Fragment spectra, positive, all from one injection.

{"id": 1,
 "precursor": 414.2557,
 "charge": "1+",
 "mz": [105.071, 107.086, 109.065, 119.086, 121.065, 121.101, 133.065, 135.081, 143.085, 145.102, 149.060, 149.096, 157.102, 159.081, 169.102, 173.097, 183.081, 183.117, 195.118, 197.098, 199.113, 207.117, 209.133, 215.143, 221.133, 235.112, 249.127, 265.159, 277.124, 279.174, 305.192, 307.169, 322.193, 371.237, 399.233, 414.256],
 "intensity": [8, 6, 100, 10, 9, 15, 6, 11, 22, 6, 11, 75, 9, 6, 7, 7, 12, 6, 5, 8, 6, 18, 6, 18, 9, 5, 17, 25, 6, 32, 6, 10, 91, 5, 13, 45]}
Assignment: Tentative formulas, best first: C26H37ClNO+ (score 0.52, explains 94%); C25H37NO2P+ (score 0.08, explains 94%). Top candidate: [M+H]+ of C26H36ClNO. Assuming C26H37ClNO+: assigned ions: 322.193 C19H29ClNO+, 279.174 C20H23O+, 265.159 C19H21O+, 221.133 C17H17+, 215.143 C15H19O+, 209.133 C16H17+, 207.117 C16H15+, 199.113 C14H15O+, 195.118 C15H15+, 183.117 C14H15+, 183.081 C13H11O+, 173.097 C12H13O+, 169.102 C13H13+, 159.081 C11H11O+, 157.102 C12H13+, 143.085 C11H11+, 133.065 C9H9O+, 121.065 C8H9O+, 119.086 C9H11+, 109.065 C7H9O+, 107.086 C8H11+, 105.071 C8H9+. Observed at 740 s.

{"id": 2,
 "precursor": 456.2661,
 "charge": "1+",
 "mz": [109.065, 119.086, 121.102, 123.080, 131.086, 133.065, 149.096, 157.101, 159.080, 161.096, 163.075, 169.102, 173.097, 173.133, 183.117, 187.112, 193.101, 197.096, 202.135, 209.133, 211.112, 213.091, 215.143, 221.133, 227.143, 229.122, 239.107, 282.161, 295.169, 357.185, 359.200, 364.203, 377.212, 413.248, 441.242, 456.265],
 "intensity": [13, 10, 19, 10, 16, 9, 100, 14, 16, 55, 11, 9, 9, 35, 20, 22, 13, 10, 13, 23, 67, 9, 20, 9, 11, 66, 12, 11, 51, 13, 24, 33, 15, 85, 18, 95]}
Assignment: Fragments with one fitting formula: 173.133 C13H17+, 169.102 C13H13+, 157.101 C12H13+, 131.086 C10H11+, 119.086 C9H11+. Tentative formulas, best first: C28H39ClNO2+ (score 0.23, explains 100%). Observed at 741 s.

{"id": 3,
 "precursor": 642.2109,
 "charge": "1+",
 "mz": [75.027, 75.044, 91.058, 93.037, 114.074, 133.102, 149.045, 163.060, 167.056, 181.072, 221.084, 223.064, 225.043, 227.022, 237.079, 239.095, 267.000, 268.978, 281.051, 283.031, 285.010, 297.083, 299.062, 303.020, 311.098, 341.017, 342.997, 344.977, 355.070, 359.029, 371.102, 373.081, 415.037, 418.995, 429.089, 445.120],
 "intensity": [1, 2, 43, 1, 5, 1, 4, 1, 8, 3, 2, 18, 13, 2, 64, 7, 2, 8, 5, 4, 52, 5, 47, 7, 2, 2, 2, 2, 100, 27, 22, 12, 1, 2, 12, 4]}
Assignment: Likely siloxane background ion. Observed at 741 s.

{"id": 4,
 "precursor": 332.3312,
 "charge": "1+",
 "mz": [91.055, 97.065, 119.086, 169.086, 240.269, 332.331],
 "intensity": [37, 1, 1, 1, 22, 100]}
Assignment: Likely Benzyl-dimethyl-tetradecylammonium, CCCCCCCCCCCCCC[N+](C)(C)Cc1ccccc1 or a close isomer (C23H42N, [M]+). Observed at 744 s.
Peak assignments: 91.055 C7H7+; 240.269 C16H34N+ loss of C7H8; 332.331 C23H42N+ precursor
Candidates for C23H42N [M]+, with the chance of each: Benzyl-dimethyl-tetradecylammonium, CCCCCCCCCCCCCC[N+](C)(C)Cc1ccccc1: 86%; none of these: 14%

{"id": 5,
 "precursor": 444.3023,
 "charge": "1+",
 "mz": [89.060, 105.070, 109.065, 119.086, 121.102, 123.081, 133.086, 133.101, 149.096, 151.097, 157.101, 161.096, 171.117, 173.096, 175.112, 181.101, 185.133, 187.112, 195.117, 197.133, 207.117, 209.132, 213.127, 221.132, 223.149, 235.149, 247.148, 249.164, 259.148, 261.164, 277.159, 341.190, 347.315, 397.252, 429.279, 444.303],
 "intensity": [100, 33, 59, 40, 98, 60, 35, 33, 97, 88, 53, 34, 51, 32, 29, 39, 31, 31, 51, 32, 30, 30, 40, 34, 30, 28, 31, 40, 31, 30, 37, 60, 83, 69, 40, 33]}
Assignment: Fragments with one fitting formula: 171.117 C13H15+, 157.101 C12H13+, 151.097 C6H15O4+, 119.086 C9H11+, 109.065 C7H9O+. Observed at 748 s.

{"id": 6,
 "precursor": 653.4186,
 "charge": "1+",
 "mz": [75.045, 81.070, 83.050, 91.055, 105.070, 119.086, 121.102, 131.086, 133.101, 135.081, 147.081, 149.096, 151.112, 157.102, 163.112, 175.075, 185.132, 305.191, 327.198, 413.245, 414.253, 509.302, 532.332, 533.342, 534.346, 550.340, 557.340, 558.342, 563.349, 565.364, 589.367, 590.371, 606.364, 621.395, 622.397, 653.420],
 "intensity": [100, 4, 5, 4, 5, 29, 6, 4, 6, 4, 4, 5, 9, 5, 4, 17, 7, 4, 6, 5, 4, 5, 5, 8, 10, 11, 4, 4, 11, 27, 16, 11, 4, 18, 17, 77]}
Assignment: Fragments with one fitting formula: 151.112 C10H15O+, 119.086 C9H11+. Observed at 749 s.

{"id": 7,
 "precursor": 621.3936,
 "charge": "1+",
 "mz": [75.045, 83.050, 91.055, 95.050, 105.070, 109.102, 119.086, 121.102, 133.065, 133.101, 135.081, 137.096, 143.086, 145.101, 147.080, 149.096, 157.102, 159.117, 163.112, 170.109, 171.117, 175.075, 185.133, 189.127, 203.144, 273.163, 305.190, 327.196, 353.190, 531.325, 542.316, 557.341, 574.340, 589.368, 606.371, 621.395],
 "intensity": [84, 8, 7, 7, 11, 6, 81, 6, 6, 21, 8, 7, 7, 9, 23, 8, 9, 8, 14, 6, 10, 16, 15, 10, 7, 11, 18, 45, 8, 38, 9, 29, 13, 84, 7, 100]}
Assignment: Mass differences fit CH4O to 589.368. Fragments with one fitting formula: 171.117 C13H15+, 163.112 C11H15O+, 159.117 C12H15+, 157.102 C12H13+, 143.086 C11H11+, 137.096 C9H13O+, 119.086 C9H11+, 109.102 C8H13+, 105.070 C8H9+. Observed at 749 s.

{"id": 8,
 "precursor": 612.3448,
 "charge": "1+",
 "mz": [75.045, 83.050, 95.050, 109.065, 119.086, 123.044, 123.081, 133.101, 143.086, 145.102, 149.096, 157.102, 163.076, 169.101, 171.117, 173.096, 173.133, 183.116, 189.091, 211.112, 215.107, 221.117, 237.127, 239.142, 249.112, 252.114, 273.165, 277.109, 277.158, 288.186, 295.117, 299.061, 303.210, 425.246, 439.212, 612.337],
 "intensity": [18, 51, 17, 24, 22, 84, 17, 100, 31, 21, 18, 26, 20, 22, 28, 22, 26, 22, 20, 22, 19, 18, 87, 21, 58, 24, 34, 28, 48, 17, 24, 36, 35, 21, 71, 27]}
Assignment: Fragments with one fitting formula: 173.133 C13H17+, 169.101 C13H13+, 143.086 C11H11+, 123.044 C7H7O2+, 109.065 C7H9O+, 95.050 C6H7O+. Observed at 749 s.

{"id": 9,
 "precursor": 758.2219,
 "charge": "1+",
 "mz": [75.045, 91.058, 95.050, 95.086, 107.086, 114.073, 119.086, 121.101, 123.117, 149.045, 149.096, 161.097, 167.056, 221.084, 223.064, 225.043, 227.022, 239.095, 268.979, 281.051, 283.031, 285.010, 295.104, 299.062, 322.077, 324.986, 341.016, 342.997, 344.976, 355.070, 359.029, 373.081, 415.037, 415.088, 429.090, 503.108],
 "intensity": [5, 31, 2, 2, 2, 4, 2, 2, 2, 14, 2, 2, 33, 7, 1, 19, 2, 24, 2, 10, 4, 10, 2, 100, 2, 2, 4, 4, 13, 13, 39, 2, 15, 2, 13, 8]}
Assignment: Likely siloxane background ion. Observed at 750 s.

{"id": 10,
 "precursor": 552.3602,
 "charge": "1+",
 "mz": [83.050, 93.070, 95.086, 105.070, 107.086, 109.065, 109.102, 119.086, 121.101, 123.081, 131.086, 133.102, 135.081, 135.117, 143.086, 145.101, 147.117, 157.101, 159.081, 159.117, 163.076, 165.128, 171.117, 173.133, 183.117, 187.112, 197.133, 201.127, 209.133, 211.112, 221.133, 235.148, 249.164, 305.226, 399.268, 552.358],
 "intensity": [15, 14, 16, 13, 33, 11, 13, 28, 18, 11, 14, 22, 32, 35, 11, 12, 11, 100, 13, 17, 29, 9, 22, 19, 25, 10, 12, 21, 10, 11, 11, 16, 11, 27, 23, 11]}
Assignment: Fragments with one fitting formula: 173.133 C13H17+, 171.117 C13H15+, 165.128 C11H17O+, 159.117 C12H15+, 157.101 C12H13+, 147.117 C11H15+, 143.086 C11H11+, 135.117 C10H15+, 119.086 C9H11+, 109.102 C8H13+, 109.065 C7H9O+, 107.086 C8H11+, 105.070 C8H9+, 95.086 C7H11+, 93.070 C7H9+. Observed at 750 s.

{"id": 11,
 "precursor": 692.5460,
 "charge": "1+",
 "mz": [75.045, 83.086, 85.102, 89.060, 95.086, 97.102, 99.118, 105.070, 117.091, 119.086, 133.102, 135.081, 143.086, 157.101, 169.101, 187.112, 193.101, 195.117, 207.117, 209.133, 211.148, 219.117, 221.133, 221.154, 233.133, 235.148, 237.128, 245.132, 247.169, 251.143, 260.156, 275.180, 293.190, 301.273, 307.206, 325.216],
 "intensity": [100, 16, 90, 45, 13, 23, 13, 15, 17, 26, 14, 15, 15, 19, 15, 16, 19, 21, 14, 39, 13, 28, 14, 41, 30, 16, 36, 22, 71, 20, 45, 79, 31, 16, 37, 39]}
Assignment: Fragments with one fitting formula: 169.101 C13H13+, 157.101 C12H13+, 119.086 C9H11+, 117.091 C6H13O2+, 105.070 C8H9+. Observed at 751 s.

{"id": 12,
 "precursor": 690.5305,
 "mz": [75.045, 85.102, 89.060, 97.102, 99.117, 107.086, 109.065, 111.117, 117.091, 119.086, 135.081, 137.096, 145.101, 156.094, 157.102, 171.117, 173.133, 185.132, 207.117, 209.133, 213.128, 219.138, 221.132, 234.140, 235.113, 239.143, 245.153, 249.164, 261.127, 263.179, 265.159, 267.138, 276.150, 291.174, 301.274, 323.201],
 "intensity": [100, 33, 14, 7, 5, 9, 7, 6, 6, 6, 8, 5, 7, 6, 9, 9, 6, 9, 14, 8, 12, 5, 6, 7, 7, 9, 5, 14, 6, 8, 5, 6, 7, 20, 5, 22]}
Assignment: Fragments with one fitting formula: 173.133 C13H17+, 171.117 C13H15+, 157.102 C12H13+, 137.096 C9H13O+, 119.086 C9H11+, 117.091 C6H13O2+, 109.065 C7H9O+, 107.086 C8H11+. Observed at 751 s.

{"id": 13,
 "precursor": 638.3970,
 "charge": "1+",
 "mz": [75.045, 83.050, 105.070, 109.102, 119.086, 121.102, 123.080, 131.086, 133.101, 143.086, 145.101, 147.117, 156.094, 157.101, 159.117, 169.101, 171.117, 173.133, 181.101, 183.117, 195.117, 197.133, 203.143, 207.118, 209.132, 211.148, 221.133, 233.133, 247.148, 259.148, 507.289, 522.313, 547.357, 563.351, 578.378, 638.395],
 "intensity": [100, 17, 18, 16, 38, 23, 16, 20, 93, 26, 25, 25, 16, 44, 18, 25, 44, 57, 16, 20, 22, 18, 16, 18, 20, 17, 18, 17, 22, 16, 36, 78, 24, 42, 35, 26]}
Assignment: Fragments with one fitting formula: 173.133 C13H17+, 171.117 C13H15+, 169.101 C13H13+, 159.117 C12H15+, 157.101 C12H13+, 147.117 C11H15+, 143.086 C11H11+, 131.086 C10H11+, 119.086 C9H11+, 109.102 C8H13+, 105.070 C8H9+. Observed at 753 s.

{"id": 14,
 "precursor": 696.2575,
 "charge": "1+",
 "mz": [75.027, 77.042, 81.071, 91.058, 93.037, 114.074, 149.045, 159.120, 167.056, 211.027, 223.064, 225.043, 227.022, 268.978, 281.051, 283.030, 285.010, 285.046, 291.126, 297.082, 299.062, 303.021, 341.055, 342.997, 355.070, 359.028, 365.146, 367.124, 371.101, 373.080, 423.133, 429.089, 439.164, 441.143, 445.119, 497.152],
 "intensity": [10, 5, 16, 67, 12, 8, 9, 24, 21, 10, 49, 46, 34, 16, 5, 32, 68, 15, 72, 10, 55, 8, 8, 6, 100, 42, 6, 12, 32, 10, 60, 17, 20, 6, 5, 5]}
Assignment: Likely siloxane background ion. Observed at 753 s.

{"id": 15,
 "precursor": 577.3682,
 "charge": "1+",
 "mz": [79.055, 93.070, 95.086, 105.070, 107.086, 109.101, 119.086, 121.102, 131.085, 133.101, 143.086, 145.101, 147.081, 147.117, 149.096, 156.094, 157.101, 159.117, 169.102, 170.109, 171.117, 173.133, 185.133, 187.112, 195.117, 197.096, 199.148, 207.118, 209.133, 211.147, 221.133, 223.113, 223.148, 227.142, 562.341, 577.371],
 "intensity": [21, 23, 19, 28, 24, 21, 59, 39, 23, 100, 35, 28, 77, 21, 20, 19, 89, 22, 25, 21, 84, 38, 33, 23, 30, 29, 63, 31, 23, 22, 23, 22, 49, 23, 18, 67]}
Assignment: Fragments with one fitting formula: 173.133 C13H17+, 171.117 C13H15+, 159.117 C12H15+, 157.101 C12H13+, 147.117 C11H15+, 143.086 C11H11+, 131.085 C10H11+, 119.086 C9H11+, 109.101 C8H13+, 107.086 C8H11+. Observed at 754 s.

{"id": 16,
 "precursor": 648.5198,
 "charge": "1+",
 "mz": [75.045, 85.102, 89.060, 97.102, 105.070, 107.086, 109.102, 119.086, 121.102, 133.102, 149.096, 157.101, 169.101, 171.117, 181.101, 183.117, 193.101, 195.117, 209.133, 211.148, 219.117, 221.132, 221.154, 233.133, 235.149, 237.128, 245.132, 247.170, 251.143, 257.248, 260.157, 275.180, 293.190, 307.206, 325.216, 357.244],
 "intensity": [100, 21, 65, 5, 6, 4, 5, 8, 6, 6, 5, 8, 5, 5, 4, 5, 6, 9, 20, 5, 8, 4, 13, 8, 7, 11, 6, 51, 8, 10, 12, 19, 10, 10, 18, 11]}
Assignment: Ion formula probably C39H70NO6+. Observed at 757 s.
Peak assignments: 75.045 C3H7O2+; 85.102 C6H13+; 97.102 C7H13+; 105.070 C8H9+; 107.086 C8H11+; 109.102 C8H13+; 119.086 C9H11+; 157.101 C12H13+; 169.101 C13H13+; 171.117 C13H15+; 181.101 C14H13+; 183.117 C14H15+; 193.101 C15H13+; 195.117 C15H15+; 209.133 C16H17+; 211.148 C16H19+; 219.117 C17H15+; 221.132 C17H17+; 221.154 C14H21O2+; 233.133 C18H17+; 235.149 C18H19+; 237.128 C17H17O+; 245.132 C19H17+; 247.170 C16H23O2+; 251.143 C18H19O+; 257.248 C16H33O2+; 260.157 C20H20+•; 275.180 C21H23+; 293.190 C21H25O+; 307.206 C22H27O+; 325.216 C22H29O2+

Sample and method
Study organism: Bacillariophyta
Mass spectrometer: Q Exactive
Preparation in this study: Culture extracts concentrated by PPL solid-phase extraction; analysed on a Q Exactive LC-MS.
Extract: PPL solid-phase extraction
Study: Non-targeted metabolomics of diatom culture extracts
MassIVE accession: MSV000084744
